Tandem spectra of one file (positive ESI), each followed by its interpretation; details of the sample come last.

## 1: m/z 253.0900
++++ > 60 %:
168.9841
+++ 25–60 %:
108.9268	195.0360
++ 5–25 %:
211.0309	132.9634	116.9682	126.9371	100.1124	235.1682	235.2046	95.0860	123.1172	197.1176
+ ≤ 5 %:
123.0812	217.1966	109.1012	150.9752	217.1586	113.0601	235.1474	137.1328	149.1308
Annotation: Fragments with one fitting formula: 123.1172 C9H15+, 95.0860 C7H11+. Observed at 1609 s.

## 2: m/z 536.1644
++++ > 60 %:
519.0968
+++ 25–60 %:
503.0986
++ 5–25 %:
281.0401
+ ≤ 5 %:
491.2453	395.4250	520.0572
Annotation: Likely siloxane background ion. This scan alone may not settle the call. Estimated probability 0.93. Observed at 1657 s.

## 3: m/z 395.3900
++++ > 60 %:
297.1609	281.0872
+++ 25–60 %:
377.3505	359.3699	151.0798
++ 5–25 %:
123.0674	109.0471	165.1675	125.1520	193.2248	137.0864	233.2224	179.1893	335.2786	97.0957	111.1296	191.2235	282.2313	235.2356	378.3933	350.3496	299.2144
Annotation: Ion formula probably C26H51O2+. This scan alone may not settle the call. Some main peaks are unassigned, so the spectrum may be mixed. Observed at 1682 s.

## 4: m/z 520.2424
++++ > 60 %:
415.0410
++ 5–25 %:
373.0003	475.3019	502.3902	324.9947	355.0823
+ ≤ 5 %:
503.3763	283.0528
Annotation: Likely siloxane background ion. This scan alone may not settle the call. Estimated probability 0.93. Observed at 1616 s.

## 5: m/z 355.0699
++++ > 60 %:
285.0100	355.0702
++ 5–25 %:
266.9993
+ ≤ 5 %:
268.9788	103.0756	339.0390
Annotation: Likely siloxane background ion. Estimated probability 0.95. Observed at 1707 s.

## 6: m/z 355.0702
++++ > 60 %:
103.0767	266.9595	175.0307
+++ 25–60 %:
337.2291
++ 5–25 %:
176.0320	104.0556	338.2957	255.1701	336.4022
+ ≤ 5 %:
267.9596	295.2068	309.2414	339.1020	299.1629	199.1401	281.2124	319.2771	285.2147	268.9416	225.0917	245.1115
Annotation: Likely siloxane background ion. This scan alone may not settle the call. Estimated probability 0.93. Observed at 1623 s.

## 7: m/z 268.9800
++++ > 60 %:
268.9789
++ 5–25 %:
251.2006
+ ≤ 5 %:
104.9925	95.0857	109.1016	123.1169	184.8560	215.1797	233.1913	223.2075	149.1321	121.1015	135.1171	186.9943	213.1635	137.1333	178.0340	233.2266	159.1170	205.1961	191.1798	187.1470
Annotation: No annotation. Observed at 1702 s.

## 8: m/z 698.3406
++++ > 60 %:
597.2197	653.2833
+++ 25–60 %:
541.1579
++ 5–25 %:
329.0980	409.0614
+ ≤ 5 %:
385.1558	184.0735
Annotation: Formula candidates: C34H52NO14+ (score 0.09, explains 78%). Precursor loses C2H7N to 653.2833. Observed at 1565 s.

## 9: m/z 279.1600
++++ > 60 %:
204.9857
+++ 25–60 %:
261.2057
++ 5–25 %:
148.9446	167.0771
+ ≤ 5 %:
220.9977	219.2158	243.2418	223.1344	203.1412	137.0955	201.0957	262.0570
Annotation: Ion formula probably C16H23O4+. This scan alone may not settle the call. Some main peaks are unassigned, so the spectrum may be mixed. Observed at 1685 s.

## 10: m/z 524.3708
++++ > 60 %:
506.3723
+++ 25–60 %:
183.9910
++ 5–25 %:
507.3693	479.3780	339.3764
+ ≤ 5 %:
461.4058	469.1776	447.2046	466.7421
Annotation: Ion formula C26H55NO7P+; adduct and structure open. This scan alone may not settle the call. Some main peaks are unassigned, so the spectrum may be mixed. Observed at 1695 s.

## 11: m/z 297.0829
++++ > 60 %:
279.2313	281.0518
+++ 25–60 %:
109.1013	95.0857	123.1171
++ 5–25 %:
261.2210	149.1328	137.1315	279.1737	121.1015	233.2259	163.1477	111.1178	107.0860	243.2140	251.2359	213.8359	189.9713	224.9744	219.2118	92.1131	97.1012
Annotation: Fragments with one fitting formula: 95.0857 C7H11+. Observed at 1581 s.

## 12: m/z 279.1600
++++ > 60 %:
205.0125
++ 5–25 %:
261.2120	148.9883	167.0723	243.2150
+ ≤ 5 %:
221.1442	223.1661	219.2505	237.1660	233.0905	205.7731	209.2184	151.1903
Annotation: Ion formula probably C16H23O4+. This scan alone may not settle the call. Some main peaks are unassigned, so the spectrum may be mixed. Observed at 1612 s.

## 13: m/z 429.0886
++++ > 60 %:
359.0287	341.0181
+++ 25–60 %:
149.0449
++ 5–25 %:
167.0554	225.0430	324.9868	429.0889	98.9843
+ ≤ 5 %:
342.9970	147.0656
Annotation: Likely siloxane background ion. Estimated probability 0.95. Observed at 1652 s.

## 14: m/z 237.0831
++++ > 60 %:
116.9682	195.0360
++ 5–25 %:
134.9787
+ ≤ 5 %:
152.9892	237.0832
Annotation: Reads as calcium adduct ion (CaC8H21O3S+). Estimated probability 0.93. Observed at 1621 s.

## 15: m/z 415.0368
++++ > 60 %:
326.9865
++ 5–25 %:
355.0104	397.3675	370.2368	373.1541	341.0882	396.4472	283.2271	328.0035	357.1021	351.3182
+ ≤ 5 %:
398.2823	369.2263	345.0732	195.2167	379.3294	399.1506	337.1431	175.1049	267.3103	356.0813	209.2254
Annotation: Likely inorganic or metal-containing ion. This scan alone may not settle the call. Estimated probability 0.78. Observed at 1637 s.

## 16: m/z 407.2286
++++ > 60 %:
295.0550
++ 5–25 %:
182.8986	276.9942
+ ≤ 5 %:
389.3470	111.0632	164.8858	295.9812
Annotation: Ion formula C20H39O4S2+; adduct and structure open. This scan alone may not settle the call. Some main peaks are unassigned, so the spectrum may be mixed. Observed at 1675 s.

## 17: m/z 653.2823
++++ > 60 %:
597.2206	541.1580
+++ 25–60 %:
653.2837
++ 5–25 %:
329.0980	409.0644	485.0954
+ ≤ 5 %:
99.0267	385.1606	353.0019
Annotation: Formula candidates: C36H42N2NaO8+ (score 0.08, explains 95%). Precursor loses C4H8 to 597.2206. Observed at 1567 s.

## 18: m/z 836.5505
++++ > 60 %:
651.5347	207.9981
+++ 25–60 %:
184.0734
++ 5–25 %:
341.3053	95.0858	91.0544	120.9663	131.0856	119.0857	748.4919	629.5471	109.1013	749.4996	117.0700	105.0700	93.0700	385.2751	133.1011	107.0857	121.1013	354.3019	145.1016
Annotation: Fragments with one fitting formula: 145.1016 C11H13+, 133.1011 C10H13+, 131.0856 C10H11+, 121.1013 C9H13+, 119.0857 C9H11+, 117.0700 C9H9+, 109.1013 C8H13+, 107.0857 C8H11+, 105.0700 C8H9+, 95.0858 C7H11+, 93.0700 C7H9+, 91.0544 C7H7+. Observed at 1593 s.

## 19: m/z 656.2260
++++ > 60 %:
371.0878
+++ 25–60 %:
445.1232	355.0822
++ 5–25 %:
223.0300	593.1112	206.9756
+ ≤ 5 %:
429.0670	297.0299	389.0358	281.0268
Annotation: Likely siloxane background ion. This scan alone may not settle the call. Estimated probability 0.93. Observed at 1698 s.

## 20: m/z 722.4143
++++ > 60 %:
532.2855 [C34H39NNaO3+]
++ 5–25 %:
533.2986 [C30H42N2NaO5+]	704.5536	705.5620
+ ≤ 5 %:
677.4948	213.1178	624.5648	537.5395	184.0882
Annotation: [M+Na]+ of C42H57N3O6; best candidate, uncertain: Antioxidant TH-1790, Cc1cc(C(C)(C)C)c(O)c(C)c1Cn1c(=O)n(Cc2c(C)cc(C(C)(C)C)c(O)c2C)c(=O)n(Cc2c(C)cc(C(C)(C)C)c(O)c2C)c1=O. Class: Benzene and substituted derivatives. This scan alone may not settle the call. Estimated probability 0.53. Observed at 1680 s.
Structure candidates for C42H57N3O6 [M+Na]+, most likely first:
- Antioxidant TH-1790, Cc1cc(C(C)(C)C)c(O)c(C)c1Cn1c(=O)n(Cc2c(C)cc(C(C)(C)C)c(O)c2C)c(=O)n(Cc2c(C)cc(C(C)(C)C)c(O)c2C)c1=O 53%
- CCc1cc(Cn2c(=O)n(Cc3cc(CC)c(O)c(C(C)(C)C)c3)c(=O)n(Cc3cc(CC)c(O)c(C(C)(C)C)c3)c2=O)cc(C(C)(C)C)c1O 3%
- CC(C)c1cc(Cn2c(=O)n(Cc3cc(C(C)C)c(O)c(C(C)C)c3)c(=O)n(Cc3cc(C(C)C)c(O)c(C(C)C)c3)c2=O)cc(C(C)C)c1O 3%
- other 41%

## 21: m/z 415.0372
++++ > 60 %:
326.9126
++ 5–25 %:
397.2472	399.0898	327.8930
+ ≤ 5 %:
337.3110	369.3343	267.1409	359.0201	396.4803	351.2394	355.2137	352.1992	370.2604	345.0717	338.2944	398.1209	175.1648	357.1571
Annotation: Likely inorganic or metal-containing ion. This scan alone may not settle the call. Estimated probability 0.78. Observed at 1578 s.

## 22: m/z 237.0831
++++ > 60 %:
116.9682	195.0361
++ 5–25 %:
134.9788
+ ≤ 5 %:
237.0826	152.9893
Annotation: Reads as calcium adduct ion (CaC8H21O3S+). Estimated probability 0.93. Observed at 1689 s.

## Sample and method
Organism: Mus musculus
Acquired on: LTQ Orbitrap Velos
Time: 7 days
Method: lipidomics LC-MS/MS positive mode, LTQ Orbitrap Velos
Material: lung
Title: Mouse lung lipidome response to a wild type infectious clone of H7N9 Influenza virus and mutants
